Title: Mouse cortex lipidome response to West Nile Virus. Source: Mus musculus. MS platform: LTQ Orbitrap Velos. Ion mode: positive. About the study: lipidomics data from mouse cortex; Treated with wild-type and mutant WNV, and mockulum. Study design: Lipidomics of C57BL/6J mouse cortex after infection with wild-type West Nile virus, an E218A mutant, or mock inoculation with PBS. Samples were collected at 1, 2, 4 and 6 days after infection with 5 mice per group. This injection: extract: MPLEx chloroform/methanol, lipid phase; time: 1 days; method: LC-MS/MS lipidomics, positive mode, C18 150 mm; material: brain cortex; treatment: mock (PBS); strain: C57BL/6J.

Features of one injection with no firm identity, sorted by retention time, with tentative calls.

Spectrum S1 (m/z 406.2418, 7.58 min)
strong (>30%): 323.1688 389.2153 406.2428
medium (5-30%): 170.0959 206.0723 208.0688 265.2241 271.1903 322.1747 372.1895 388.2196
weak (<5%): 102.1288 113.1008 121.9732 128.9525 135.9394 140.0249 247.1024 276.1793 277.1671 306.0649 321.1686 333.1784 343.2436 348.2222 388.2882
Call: Ranked ion formulas (unconfirmed): C19H36NO8+, score 0.78. If right, neutral C19H32O8, [M+NH4]+. Under C19H36NO8+: main product ions: 389.2153 C19H33O8+, 323.1688 C14H27O8+, 321.1686 C18H25O5+, 276.1793 C13H26NO5+, 271.1903 C15H27O4+, 170.0959 C12H12N+. Neutral losses: NH3 to 389.2153.

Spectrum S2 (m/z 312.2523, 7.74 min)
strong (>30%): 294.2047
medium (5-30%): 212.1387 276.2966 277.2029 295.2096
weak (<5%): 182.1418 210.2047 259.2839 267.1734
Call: Composition C18H34NO3+; not identified further. This ion alone may not settle the call. Some main peaks are unassigned, so the spectrum may be mixed.

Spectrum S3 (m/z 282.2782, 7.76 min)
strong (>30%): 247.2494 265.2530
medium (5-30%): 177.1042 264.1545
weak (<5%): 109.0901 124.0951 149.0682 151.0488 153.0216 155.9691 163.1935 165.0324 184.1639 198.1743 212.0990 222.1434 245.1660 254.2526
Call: Composition C18H36NO+; not identified further. Likely class: Fatty Acyls. A better scan would help confirm this.
Peaks: 265.2530 C18H33O+ (loss of NH3)

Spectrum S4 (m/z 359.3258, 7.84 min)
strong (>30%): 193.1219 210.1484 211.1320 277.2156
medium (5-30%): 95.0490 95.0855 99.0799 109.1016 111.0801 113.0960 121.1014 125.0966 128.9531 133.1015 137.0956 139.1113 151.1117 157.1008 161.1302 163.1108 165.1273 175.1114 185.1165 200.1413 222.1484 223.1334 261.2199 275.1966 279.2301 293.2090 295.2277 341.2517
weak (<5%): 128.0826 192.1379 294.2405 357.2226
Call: Fragments with one fitting formula: 157.1008 C12H13+, 151.1117 C10H15O+, 133.1015 C10H13+, 125.0966 C8H13O+, 121.1014 C9H13+, 113.0960 C7H13O+, 109.1016 C8H13+, 95.0855 C7H11+, 95.0490 C6H7O+.

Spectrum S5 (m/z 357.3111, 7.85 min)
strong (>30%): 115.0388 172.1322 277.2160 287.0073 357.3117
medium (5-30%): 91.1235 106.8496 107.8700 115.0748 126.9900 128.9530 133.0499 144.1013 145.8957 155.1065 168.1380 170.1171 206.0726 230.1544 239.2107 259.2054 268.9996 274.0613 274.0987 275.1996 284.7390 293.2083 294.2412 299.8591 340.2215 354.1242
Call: Fragments with one fitting formula: 168.1380 C10H18NO+, 155.1065 C9H15O2+, 115.0388 C5H7O3+.

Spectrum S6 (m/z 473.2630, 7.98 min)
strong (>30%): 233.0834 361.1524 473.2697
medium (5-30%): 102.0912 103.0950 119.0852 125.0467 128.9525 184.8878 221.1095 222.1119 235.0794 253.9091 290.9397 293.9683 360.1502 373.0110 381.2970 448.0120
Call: Fragments with one fitting formula: 119.0852 C9H11+, 102.0912 C5H12NO+.

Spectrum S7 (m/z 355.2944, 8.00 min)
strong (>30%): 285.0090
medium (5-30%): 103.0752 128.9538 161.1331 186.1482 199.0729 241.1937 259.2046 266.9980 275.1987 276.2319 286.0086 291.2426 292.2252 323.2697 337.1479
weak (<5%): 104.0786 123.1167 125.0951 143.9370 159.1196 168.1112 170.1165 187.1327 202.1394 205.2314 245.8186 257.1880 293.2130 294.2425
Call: Likely siloxane background ion.

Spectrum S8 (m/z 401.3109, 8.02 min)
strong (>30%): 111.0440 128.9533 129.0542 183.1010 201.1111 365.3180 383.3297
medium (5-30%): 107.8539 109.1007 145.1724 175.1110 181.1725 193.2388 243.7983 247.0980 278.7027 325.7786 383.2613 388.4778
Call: Fragments with one fitting formula: 111.0440 C6H7O2+, 109.1007 C8H13+.

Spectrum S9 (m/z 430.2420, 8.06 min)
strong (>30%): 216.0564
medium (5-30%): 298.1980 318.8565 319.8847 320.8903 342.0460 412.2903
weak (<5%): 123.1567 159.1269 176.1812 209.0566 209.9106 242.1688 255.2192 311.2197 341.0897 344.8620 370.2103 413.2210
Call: Composition C21H36NO8+; not identified further. Likely class: Carboxylic acids and derivatives. A better scan would help confirm this.

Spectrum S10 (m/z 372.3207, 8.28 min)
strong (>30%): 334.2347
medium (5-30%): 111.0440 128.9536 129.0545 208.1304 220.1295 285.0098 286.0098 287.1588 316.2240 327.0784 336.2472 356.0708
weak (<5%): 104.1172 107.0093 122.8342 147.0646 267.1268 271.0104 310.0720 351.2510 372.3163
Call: Fragments with one fitting formula: 129.0545 C6H9O3+, 111.0440 C6H7O2+.

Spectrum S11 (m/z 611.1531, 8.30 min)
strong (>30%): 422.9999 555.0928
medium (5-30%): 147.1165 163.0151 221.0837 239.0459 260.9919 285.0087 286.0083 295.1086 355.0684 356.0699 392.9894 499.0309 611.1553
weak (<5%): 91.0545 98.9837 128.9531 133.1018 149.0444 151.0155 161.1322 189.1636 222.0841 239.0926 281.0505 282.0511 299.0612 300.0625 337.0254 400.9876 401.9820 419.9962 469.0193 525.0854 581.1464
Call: Neutral losses: C4H8 to 555.0928. Fragments with one fitting formula: 147.1165 C11H15+.

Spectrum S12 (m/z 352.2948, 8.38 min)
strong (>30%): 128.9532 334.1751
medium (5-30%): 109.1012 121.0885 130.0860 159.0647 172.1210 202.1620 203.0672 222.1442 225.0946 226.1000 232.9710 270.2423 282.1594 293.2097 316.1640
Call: Fragments with one fitting formula: 130.0860 C6H12NO2+, 109.1012 C8H13+.

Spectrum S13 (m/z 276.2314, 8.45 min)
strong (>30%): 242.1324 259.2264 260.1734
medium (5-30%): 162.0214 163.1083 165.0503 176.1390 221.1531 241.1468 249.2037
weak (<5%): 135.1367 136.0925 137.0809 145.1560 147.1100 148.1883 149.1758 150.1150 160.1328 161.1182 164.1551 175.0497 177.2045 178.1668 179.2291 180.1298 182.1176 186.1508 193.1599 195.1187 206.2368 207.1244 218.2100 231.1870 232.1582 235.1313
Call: Composition C18H30NO+; not identified further. A better scan would help confirm this. Some main peaks are unassigned, so the spectrum may be mixed.

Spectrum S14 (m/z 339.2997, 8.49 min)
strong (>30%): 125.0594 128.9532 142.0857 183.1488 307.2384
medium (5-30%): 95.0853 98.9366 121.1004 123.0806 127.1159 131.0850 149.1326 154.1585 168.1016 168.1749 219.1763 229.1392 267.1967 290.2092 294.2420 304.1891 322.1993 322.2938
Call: Tentative composition C20H39N2O2+. A better scan would help confirm this.

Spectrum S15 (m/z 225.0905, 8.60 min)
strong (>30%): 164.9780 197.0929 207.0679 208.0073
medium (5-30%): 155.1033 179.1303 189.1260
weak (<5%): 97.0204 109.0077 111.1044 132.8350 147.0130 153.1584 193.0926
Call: Composition C15H13O2+; not identified further. A better scan would help confirm this. Some main peaks are unassigned, so the spectrum may be mixed.

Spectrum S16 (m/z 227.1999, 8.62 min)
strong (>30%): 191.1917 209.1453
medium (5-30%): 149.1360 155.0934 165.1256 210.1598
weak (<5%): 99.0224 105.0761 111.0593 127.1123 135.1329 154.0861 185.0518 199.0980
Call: Composition C14H27O2+; not identified further. A better scan would help confirm this. Some main peaks are unassigned, so the spectrum may be mixed.
